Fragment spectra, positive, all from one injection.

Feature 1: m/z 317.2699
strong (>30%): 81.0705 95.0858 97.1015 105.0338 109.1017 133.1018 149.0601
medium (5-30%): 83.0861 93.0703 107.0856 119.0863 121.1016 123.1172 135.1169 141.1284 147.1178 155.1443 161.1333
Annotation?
Ion formula C18H37O4+; adduct and structure open. Likely class: Fatty Acyls. Confidence 0.98. Eluted at 6.2 min.
Annotated peaks: 161.1333 = C12H17+; 155.1443 = C10H19O+; 147.1178 = C11H15+; 141.1284 = C9H17O+; 135.1169 = C10H15+; 133.1018 = C10H13+; 123.1172 = C9H15+; 121.1016 = C9H13+; 119.0863 = C9H11+; 109.1017 = C8H13+; 107.0856 = C8H11+; 97.1015 = C7H13+; 95.0858 = C7H11+; 93.0703 = C7H9+; 83.0861 = C6H11+; 81.0705 = C6H9+

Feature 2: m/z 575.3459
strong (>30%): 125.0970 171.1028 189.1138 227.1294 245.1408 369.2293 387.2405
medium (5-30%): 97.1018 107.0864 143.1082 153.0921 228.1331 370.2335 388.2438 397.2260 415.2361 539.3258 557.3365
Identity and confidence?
Tentative composition C29H51O11+. Eluted at 5.7 min.
Annotated peaks: 557.3365 = C29H49O10+ loss of H2O; 539.3258 = C29H47O9+ loss of 2 H2O; 415.2361 = C21H35O8+; 397.2260 = C21H33O7+; 387.2405 = C20H35O7+; 369.2293 = C20H33O6+; 245.1408 = C12H21O5+; 227.1294 = C12H19O4+; 189.1138 = C9H17O4+; 171.1028 = C9H15O3+; 153.0921 = C9H13O2+; 143.1082 = C8H15O2+; 125.0970 = C8H13O+; 107.0864 = C8H11+; 97.1018 = C7H13+

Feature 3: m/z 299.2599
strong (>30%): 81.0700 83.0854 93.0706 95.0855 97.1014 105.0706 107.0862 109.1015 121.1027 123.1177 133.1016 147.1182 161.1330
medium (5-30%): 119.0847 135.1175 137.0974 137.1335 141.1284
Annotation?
A weak lead: FA 16:1;O ethyl ester, C18H34O3, [M+H]+. Confidence 0.56. Eluted at 6.0 min.
Annotated peaks: 161.1330 = C12H17+; 147.1182 = C11H15+; 141.1284 = C9H17O+; 137.1335 = C10H17+; 137.0974 = C9H13O+; 135.1175 = C10H15+; 133.1016 = C10H13+; 123.1177 = C9H15+; 121.1027 = C9H13+; 109.1015 = C8H13+; 107.0862 = C8H11+; 105.0706 = C8H9+; 97.1014 = C7H13+; 95.0855 = C7H11+; 93.0706 = C7H9+; 83.0854 = C6H11+; 81.0700 = C6H9+

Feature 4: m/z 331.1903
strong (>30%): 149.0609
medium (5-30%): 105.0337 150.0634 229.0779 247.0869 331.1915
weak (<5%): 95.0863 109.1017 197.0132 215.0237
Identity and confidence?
Tentative composition C18H28NaO4+. Confidence 0.70. Eluted at 5.9 min.
Annotated peaks: 331.1915 = C18H28NaO4+ (precursor); 149.0609 = C9H9O2+; 105.0337 = C7H5O+
Chance of each structure for C18H28O4 [M+Na]+: 2-(2-heptoxyethoxy)ethyl benzoate, CCCCCCCOCCOCCOC(=O)c1ccccc1, p=33%; not listed, p=67%

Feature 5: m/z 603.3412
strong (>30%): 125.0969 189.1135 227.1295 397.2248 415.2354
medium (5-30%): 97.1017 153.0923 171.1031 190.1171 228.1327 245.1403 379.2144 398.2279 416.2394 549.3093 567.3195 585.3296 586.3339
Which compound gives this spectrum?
Tentative composition C30H51O12+. Eluted at 5.8 min.
Annotated peaks: 585.3296 = C30H49O11+ loss of H2O; 567.3195 = C30H47O10+ loss of 2 H2O; 549.3093 = C30H45O9+ loss of 3 H2O; 415.2354 = C21H35O8+; 397.2248 = C21H33O7+; 379.2144 = C21H31O6+; 245.1403 = C12H21O5+; 227.1295 = C12H19O4+; 189.1135 = C9H17O4+; 171.1031 = C9H15O3+; 153.0923 = C9H13O2+; 125.0969 = C8H13O+; 97.1017 = C7H13+

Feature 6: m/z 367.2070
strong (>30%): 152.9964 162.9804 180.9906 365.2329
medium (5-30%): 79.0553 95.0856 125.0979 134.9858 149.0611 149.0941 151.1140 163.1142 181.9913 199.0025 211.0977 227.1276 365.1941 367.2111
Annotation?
Low-mass fragments fit 125.0979 C8H13O+, 95.0856 C7H11+, 79.0553 C6H7+. No formula scored well. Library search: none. Eluted at 5.7 min.

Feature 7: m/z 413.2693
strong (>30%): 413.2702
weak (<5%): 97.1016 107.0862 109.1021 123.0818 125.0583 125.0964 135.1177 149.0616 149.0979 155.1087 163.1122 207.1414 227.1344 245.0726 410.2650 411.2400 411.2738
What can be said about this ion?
[M+Na]+ of C24H38O4; a weak lead is 12-Ketolithocholic acid, CC(CCC(=O)O)C1CCC2C3CCC4CC(O)CCC4(C)C3CC(=O)C12C or something close to it. This ion alone may not settle the call. Confidence 0.69. Eluted at 5.6 min.
Annotated peaks: 413.2702 = C24H38NaO4+ (precursor); 163.1122 = C11H15O+; 149.0979 = C10H13O+; 149.0616 = C9H9O2+; 135.1177 = C10H15+; 125.0964 = C8H13O+; 125.0583 = C5H10NaO2+; 123.0818 = C8H11O+; 109.1021 = C8H13+; 107.0862 = C8H11+; 97.1016 = C7H13+

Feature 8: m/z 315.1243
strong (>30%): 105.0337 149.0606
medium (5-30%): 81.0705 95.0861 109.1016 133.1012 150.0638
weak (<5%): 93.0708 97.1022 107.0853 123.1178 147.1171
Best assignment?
[M+H]+ of C18H18O5, probably Diethylene glycol dibenzoate, O=C(OCCOCCOC(=O)c1ccccc1)c1ccccc1. Confidence 0.80. Eluted at 6.0 min.
Annotated peaks: 149.0606 = C9H9O2+; 133.1012 = C10H13+; 109.1016 = C8H13+; 105.0337 = C7H5O+ benzoyl; 95.0861 = C7H11+; 81.0705 = C6H9+
Chance of each structure for C18H18O5 [M+H]+: Diethylene glycol dibenzoate, O=C(OCCOCCOC(=O)c1ccccc1)c1ccccc1, p=80%; not listed, p=20%

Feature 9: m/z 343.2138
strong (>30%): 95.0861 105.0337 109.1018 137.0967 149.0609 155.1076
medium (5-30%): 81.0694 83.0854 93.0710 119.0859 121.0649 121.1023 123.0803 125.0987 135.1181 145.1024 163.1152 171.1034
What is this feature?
Likely formula C18H30O6 ([M+H]+, ion C18H31O6+). Confidence 0.81. Eluted at 5.9 min.
Annotated peaks: 171.1034 = C9H15O3+; 155.1076 = C9H15O2+; 149.0609 = C9H9O2+; 145.1024 = C11H13+; 137.0967 = C9H13O+; 135.1181 = C10H15+; 123.0803 = C8H11O+; 121.1023 = C9H13+; 121.0649 = C8H9O+; 119.0859 = C9H11+; 109.1018 = C8H13+; 105.0337 = C7H5O+; 95.0861 = C7H11+; 93.0710 = C7H9+; 83.0854 = C6H11+; 81.0694 = C6H9+

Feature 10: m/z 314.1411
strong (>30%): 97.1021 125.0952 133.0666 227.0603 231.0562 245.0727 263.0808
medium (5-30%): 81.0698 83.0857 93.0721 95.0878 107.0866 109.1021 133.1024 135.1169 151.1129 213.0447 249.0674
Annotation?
Low-mass fragments fit 133.1024 C10H13+, 109.1021 C8H13+, 107.0866 C8H11+, 97.1021 C7H13+, 83.0857 C6H11+, 81.0698 C6H9+. No formula scored well. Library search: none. Eluted at 5.6 min.

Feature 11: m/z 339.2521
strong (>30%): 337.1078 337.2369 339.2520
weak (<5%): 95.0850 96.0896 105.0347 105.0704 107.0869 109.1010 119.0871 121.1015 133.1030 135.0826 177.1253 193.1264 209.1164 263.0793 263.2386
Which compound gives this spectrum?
Ion formula C18H36NaO4+; adduct and structure open. This ion alone may not settle the call. Eluted at 6.2 min.

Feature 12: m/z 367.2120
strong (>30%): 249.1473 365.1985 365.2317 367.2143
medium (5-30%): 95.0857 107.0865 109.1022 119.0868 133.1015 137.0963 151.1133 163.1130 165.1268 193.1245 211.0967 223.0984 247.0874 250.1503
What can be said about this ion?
Tentative composition C20H31O6+. Eluted at 5.9 min.

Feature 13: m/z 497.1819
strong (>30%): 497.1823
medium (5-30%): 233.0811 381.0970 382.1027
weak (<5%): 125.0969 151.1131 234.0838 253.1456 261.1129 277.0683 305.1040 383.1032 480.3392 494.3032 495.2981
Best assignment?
Likely formula C25H30O9 ([M+Na]+, ion C25H30NaO9+). Likely class: Benzene and substituted derivatives. Confidence 0.89. Eluted at 5.6 min.
Annotated peaks: 497.1823 = C25H30NaO9+ (precursor); 381.0970 = C19H18NaO7+; 305.1040 = C16H17O6+; 125.0969 = C8H13O+

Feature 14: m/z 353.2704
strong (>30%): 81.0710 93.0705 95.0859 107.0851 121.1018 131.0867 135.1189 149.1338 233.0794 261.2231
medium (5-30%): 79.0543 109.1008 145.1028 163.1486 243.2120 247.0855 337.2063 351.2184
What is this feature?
Likely formula C21H36O4 ([M+H]+, ion C21H37O4+). Confidence 0.89. Eluted at 6.1 min.
Annotated peaks: 261.2231 = C18H29O+ loss of C3H8O3; 243.2120 = C18H27+; 163.1486 = C12H19+; 149.1338 = C11H17+; 145.1028 = C11H13+; 131.0867 = C10H11+; 121.1018 = C9H13+; 109.1008 = C8H13+; 107.0851 = C8H11+; 95.0859 = C7H11+; 93.0705 = C7H9+; 81.0710 = C6H9+; 79.0543 = C6H7+

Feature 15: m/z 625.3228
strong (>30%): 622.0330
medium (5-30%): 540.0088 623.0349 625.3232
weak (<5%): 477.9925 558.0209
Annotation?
Tentative composition C30H50NaO12+. This ion alone may not settle the call. Some main peaks are unassigned, so the spectrum may be mixed. Eluted at 5.8 min.

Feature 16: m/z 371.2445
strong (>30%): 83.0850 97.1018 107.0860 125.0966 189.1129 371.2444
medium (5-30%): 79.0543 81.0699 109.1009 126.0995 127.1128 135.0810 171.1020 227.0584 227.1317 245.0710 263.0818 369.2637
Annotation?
Low-mass fragments fit 107.0860 C8H11+, 97.1018 C7H13+, 83.0850 C6H11+, 81.0699 C6H9+, 79.0543 C6H7+. Ranked ion formulas (unconfirmed): C20H35O6+ (score 0.31, explains 71%). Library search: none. Eluted at 6.1 min.

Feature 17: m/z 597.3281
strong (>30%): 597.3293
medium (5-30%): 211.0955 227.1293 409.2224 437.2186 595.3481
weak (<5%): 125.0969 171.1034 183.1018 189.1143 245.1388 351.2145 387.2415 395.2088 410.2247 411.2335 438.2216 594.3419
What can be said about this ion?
Ion formula C29H50NaO11+; adduct and structure open. Likely class: Glycerolipids. Confidence 0.98. Eluted at 5.7 min.
Annotated peaks: 597.3293 = C29H50NaO11+ (precursor); 437.2186 = C21H34NaO8+; 387.2415 = C20H35O7+; 351.2145 = C18H32NaO5+; 227.1293 = C12H19O4+; 211.0955 = C9H16NaO4+; 189.1143 = C9H17O4+; 183.1018 = C10H15O3+; 171.1034 = C9H15O3+; 125.0969 = C8H13O+

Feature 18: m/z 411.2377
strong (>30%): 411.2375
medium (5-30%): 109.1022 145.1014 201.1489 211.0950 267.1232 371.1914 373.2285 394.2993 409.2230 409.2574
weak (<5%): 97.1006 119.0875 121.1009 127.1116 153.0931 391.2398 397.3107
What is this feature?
Low-mass fragments fit 145.1014 C11H13+, 109.1022 C8H13+, 97.1006 C7H13+. No formula scored well. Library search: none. Eluted at 6.0 min.

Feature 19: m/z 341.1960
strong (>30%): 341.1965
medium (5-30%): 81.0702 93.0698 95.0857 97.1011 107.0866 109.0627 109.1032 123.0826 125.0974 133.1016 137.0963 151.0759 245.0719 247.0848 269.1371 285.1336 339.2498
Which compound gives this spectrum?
Tentative composition C18H29O6+. Confidence 0.55. Eluted at 5.9 min.
Annotated peaks: 341.1965 = C18H29O6+ (precursor); 285.1336 = C14H21O6+ loss of C4H8; 151.0759 = C9H11O2+; 137.0963 = C9H13O+; 133.1016 = C10H13+; 125.0974 = C8H13O+; 107.0866 = C8H11+; 97.1011 = C7H13+; 95.0857 = C7H11+; 93.0698 = C7H9+; 81.0702 = C6H9+

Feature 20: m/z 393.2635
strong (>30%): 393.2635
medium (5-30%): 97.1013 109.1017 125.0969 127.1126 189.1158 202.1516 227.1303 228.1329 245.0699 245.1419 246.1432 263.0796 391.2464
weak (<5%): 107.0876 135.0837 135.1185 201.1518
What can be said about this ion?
Low-mass fragments fit 135.1185 C10H15+, 109.1017 C8H13+, 97.1013 C7H13+. No formula scored well. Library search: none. Eluted at 6.1 min.

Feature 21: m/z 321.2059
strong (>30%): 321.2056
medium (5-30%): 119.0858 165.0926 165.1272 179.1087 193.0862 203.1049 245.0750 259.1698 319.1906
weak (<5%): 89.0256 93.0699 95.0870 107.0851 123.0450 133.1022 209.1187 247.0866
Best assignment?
Ranked ion formulas (unconfirmed): C19H29O4+ (score 0.69, explains 74%). The first would be C19H28O4 as [M+H]+. Under C19H29O4+: fragment formulas: 259.1698 C17H23O2+, 209.1187 C12H17O3+, 193.0862 C11H13O3+, 179.1087 C11H15O2+, 165.1272 C11H17O+, 165.0926 C10H13O2+, 133.1022 C10H13+, 123.0450 C7H7O2+, 119.0858 C9H11+, 107.0851 C8H11+, 95.0870 C7H11+, 93.0699 C7H9+. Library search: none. Eluted at 5.8 min.

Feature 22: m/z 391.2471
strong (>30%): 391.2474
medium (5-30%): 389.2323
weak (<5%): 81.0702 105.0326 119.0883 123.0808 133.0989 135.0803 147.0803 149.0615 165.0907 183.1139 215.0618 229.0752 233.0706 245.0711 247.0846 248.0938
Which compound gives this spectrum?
Tentative composition C21H36NaO5+. This ion alone may not settle the call. Eluted at 6.2 min.

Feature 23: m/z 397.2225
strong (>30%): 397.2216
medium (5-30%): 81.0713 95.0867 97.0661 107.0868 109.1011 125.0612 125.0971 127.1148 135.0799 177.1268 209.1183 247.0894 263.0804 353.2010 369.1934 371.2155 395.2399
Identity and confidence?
Precursor loses C2H4 to 369.1934. Low-mass fragments fit 125.0612 C7H9O2+, 107.0868 C8H11+, 97.0661 C6H9O+, 95.0867 C7H11+, 81.0713 C6H9+. No formula scored well. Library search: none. Eluted at 5.9 min.

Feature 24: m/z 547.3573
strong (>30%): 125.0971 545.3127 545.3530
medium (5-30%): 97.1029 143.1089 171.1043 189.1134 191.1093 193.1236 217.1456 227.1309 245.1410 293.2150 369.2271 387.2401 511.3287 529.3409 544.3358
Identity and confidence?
No formula scored well. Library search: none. Eluted at 5.6 min.

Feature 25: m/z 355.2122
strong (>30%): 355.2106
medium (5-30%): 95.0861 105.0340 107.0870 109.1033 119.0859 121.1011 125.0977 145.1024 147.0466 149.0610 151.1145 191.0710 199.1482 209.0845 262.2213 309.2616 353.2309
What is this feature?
Low-mass fragments fit 145.1024 C11H13+, 125.0977 C8H13O+, 119.0859 C9H11+, 107.0870 C8H11+, 95.0861 C7H11+. No formula scored well. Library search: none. Eluted at 5.6 min.

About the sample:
Species named by the depositors: Mus musculus
Instrument: impact
Preparation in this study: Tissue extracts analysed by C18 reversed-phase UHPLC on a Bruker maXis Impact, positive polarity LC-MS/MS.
Method: C18 RP-UHPLC positive maXis Impact
